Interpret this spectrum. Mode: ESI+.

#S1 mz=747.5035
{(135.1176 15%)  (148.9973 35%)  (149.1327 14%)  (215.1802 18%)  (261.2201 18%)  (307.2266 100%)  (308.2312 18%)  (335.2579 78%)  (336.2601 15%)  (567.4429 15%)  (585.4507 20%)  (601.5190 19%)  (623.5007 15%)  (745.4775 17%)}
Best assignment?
Precursor loses C6H10O5 to 585.4507, C6H12O6 to 567.4429. Small ions: 149.1327 C11H17+. Candidate ion formulas, none certain: C42H72N2O7P+ 0.09. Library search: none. Eluted at 9.2 min.

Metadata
Source given for the study: food metagenome
Instrument: maXis
Setting: solid material, frozen
Method: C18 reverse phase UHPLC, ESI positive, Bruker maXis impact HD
Material: Cilantro_raw
Food category: food_source_plant
Extract: ethanol-water (19:1)
Dataset: GFOP - Food - Beverage - Data set 1
